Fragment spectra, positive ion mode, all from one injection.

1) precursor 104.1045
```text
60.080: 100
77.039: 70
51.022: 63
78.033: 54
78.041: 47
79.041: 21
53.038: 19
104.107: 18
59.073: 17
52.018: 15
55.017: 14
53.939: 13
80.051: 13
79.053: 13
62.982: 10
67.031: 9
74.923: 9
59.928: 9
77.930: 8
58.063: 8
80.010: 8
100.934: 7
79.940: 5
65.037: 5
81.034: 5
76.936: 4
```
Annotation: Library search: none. No formula scored well. Low-mass fragments fit 60.080 C3H10N+, 58.063 C3H8N+. tR 0.4 min.

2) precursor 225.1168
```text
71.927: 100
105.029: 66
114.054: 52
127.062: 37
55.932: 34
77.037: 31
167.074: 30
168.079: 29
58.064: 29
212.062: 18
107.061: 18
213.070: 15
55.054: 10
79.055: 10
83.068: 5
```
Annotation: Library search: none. No formula scored well. Low-mass fragments fit 79.055 C6H7+, 58.064 C3H8N+, 55.054 C4H7+. tR 0.8 min.

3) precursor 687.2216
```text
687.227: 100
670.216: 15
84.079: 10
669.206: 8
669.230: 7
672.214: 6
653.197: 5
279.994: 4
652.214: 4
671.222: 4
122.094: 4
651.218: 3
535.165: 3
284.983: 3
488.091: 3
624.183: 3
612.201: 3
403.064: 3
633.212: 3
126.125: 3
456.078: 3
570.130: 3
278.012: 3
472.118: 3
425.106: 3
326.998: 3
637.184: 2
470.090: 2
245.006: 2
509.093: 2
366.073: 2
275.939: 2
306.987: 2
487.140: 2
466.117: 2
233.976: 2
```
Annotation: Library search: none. Ranked ion formulas (unconfirmed): C29H39N2O17+ (85% of fragment height). Low-mass fragments fit 84.079 C5H10N+. Commonly read as 84.079 (lysine or pipecolate immonium), though other structures fit. tR 1.1 min.

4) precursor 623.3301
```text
623.336: 100 = C27H48N6NaO9+ precursor
106.062: 38
423.217: 18
523.318: 17
323.199: 14
223.101: 14 = C6H15N4O5+
424.222: 9
224.135: 9
123.088: 8
279.208: 8
362.201: 7
208.102: 6 = C5H14N5O4+
524.333: 6 = C25H47N3NaO7+
124.088: 6
153.034: 5
390.219: 5
408.192: 5
406.201: 5
515.828: 5
405.206: 4
250.120: 4
253.079: 4
425.222: 4
294.240: 4
377.236: 4
154.042: 4
378.217: 4
579.346: 4 = C26H48N6NaO7+
310.010: 4
278.177: 4
325.218: 4
589.303: 4
225.124: 4
380.224: 4
237.127: 3 = C17H17O+
341.210: 3
```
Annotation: Tentatively deferrioxamine E, O=C1CCC(O)=NCCCCCN(O)C(=O)CCC(O)=NCCCCCN(O)C(=O)CCC(O)=NCCCCCN1O (C27H48N6O9, [M+Na]+). Class: Macrolactams. tR 1.3 min.
Candidates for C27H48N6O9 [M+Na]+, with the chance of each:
deferrioxamine E, O=C1CCC(O)=NCCCCCN(O)C(=O)CCC(O)=NCCCCCN(O)C(=O)CCC(O)=NCCCCCN1O: 0.58
something else: 0.42

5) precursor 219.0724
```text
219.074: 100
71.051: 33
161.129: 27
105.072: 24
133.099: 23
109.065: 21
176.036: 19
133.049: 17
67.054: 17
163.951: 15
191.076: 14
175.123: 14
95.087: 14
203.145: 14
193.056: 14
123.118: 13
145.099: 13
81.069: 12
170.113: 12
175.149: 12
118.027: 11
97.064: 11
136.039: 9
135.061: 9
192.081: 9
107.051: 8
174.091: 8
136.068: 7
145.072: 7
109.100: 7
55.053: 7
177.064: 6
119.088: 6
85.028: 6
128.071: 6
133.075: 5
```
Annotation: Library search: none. No formula scored well. Losses from the precursor: C2H2O3 to 145.072. Low-mass fragments fit 55.053 C4H7+. tR 1.6 min.

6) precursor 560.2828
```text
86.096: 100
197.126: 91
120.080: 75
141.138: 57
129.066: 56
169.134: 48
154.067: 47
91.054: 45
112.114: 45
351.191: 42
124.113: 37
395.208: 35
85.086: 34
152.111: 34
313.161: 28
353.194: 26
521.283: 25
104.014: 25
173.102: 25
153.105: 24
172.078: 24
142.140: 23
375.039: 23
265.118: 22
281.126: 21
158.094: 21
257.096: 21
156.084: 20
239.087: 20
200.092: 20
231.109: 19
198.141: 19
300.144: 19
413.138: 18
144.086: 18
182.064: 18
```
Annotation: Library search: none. No formula scored well. Low-mass fragments fit 141.138 C8H17N2+, 124.113 C8H14N+, 86.096 C5H12N+. Commonly read as 86.096 (leucine or isoleucine immonium), though other structures fit. tR 1.7 min.

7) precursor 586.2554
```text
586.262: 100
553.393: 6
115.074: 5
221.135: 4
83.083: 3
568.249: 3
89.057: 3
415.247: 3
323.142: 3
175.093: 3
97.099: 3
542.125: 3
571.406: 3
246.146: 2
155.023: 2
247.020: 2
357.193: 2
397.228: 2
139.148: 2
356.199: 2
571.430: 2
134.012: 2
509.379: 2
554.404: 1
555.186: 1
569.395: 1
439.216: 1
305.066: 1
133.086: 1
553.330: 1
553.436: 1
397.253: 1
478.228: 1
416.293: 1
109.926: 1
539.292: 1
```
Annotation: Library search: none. No formula scored well. Losses from the precursor: H2O to 568.249. Low-mass fragments fit 139.148 C10H19+. tR 1.7 min.

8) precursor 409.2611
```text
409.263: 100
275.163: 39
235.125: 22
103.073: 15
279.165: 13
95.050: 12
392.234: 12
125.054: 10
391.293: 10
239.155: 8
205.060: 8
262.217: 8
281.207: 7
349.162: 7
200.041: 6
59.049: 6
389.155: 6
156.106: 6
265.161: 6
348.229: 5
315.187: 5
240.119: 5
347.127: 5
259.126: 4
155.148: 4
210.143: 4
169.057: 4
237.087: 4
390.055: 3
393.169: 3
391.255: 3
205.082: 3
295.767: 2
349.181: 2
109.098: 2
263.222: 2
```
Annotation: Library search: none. No formula scored well. Losses from the precursor: NH3 to 392.234. Low-mass fragments fit 95.050 C6H7O+, 59.049 C3H7O+. tR 1.8 min.

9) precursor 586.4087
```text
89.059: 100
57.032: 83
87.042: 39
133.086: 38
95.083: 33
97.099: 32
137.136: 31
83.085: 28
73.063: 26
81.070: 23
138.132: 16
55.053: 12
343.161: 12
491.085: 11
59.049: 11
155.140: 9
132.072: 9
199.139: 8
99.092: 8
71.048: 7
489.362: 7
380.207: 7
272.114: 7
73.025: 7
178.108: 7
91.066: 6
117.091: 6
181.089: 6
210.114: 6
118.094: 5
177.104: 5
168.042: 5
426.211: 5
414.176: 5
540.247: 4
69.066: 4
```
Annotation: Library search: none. No formula scored well. Low-mass fragments fit 99.092 C5H11N2+, 89.059 C4H9O2+, 83.085 C6H11+, 81.070 C6H9+, 59.049 C3H7O+, 57.032 C3H5O+, 55.053 C4H7+. Commonly read as 89.059 (polyethylene glycol unit), though other structures fit. tR 1.8 min.

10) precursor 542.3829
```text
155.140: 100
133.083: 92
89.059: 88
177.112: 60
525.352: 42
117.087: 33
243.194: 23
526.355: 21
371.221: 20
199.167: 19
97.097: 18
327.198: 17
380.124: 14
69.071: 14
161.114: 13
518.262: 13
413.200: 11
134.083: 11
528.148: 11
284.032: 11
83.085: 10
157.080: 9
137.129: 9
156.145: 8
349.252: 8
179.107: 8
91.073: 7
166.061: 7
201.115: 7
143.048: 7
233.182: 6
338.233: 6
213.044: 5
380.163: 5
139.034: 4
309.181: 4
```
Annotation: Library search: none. No formula scored well. Low-mass fragments fit 89.059 C4H9O2+, 83.085 C6H11+, 69.071 C5H9+. Commonly read as 89.059 (polyethylene glycol unit), though other structures fit. tR 1.8 min.

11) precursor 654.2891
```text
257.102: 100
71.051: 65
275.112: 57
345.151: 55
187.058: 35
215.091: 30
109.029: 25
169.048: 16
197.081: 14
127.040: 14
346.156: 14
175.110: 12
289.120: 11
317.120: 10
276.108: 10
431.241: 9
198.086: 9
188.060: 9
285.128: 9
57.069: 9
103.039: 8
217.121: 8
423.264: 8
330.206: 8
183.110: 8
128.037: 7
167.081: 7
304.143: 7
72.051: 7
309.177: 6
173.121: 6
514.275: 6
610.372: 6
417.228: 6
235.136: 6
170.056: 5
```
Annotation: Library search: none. No formula scored well. Low-mass fragments fit 103.039 C4H7O3+, 57.069 C4H9+. tR 1.9 min.

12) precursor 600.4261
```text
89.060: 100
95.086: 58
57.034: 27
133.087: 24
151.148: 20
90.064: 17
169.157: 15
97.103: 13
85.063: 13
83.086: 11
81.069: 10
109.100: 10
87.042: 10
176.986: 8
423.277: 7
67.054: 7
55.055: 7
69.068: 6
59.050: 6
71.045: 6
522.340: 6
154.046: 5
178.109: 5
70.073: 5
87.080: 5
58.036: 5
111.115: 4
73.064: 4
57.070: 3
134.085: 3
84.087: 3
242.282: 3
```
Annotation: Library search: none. No formula scored well. Low-mass fragments fit 151.148 C11H19+, 95.086 C7H11+, 89.060 C4H9O2+, 83.086 C6H11+, 69.068 C5H9+, 59.050 C3H7O+, 57.034 C3H5O+, 55.055 C4H7+. Commonly read as 89.060 (polyethylene glycol unit), though other structures fit. tR 1.9 min.

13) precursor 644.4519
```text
644.455: 100 = C31H66NO12+ precursor
133.086: 81 = C6H13O3+
89.059: 78 = C4H9O2+
627.427: 66 = C31H63O12+
177.111: 63 = C8H17O4+
169.156: 54
151.149: 30 = C11H19+
118.094: 26
459.277: 23 = C20H43O11+
97.101: 20 = C7H13+
109.027: 19 = C6H5O2+
257.209: 18 = C15H29O3+
57.033: 18 = C3H5O+
406.261: 18
302.240: 17
628.433: 17
87.078: 16
345.254: 16 = C26H33+
213.182: 15 = C13H25O2+
175.126: 14
73.064: 14 = C4H9O+
265.161: 14 = C12H25O6+
117.092: 13 = C6H13O2+
415.250: 13 = C18H39O10+
434.327: 13
354.227: 13 = C19H32NO5+
441.262: 12
220.123: 12
83.084: 12 = C6H11+
161.116: 11 = C8H17O3+
149.098: 11
214.187: 11
152.150: 11
609.407: 11
109.098: 10
178.123: 10 = C11H16NO+
```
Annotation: Ion formula probably C31H66NO12+. This spectrum alone may not be enough to confirm it. tR 1.9 min.

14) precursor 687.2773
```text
687.282: 100 = C30H48NaO16+ precursor
71.049: 43 = C4H7O+
599.228: 37
109.027: 11
257.095: 10
627.253: 9
197.081: 9 = C10H13O4+
215.094: 7
600.239: 7
385.145: 6
97.027: 6
539.195: 5
542.227: 5
413.183: 5 = C20H29O9+
69.037: 5
187.056: 4 = C6H12NaO5+
367.105: 4
525.213: 4
127.046: 4
629.277: 4
513.206: 4 = C28H33O9+
307.107: 4
73.056: 3
325.111: 3
72.053: 3
539.236: 3 = C23H39O14+
146.049: 3
177.087: 3 = C9H14NaO2+
665.358: 3
194.053: 3
311.107: 2
628.243: 2
326.128: 2
237.067: 2
683.271: 2
395.161: 2
```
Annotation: Ion formula probably C30H48NaO16+. This ion alone may not settle the call. tR 2.1 min.

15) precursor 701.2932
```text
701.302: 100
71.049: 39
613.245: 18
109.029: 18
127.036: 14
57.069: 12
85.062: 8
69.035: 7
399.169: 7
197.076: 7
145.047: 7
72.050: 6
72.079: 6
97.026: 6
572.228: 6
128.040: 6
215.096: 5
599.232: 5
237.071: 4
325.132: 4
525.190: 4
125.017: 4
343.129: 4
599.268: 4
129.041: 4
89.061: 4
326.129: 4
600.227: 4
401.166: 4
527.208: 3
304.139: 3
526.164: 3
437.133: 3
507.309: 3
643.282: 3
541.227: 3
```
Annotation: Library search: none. Ranked ion formulas (unconfirmed): C39H40F3N4O5+ (96% of fragment height). The first would be C39H39F3N4O5 as [M+H]+. If C39H40F3N4O5+: main product ions: 599.232 C35H33F2N2O5+, 526.164 C32H23F3NO3+, 145.047 C4H8F3O2+, 125.017 C2H3F2N2O2+, 97.026 C3H4F3+, 72.079 C4H10N+, 71.049 C4H7O+, 69.035 C4H5O+, 57.069 C4H9+. tR 2.1 min.

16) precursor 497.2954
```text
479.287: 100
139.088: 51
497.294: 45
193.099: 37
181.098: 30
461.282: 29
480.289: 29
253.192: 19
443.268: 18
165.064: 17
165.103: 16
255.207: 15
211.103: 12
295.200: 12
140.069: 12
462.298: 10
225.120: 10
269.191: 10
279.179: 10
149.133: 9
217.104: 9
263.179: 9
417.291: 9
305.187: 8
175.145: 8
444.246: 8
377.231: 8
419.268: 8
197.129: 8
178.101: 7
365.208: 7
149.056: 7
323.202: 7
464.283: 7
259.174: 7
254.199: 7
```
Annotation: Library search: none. Ranked ion formulas (unconfirmed): C24H41N4O7+ (90% of fragment height). Losses from the precursor: H2O to 479.287. Low-mass fragments fit 149.133 C11H17+, 139.088 C7H11N2O+. tR 2.2 min.

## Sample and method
Species: Antarctic bacteria
Acquired on: Agilent QTOF
Preparation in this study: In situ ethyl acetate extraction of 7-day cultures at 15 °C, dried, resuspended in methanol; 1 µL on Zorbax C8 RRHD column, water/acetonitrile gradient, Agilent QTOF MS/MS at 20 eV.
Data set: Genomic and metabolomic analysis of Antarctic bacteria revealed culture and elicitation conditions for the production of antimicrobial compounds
Keywords: Metabolome, Antarctic, Bacteria
Accession: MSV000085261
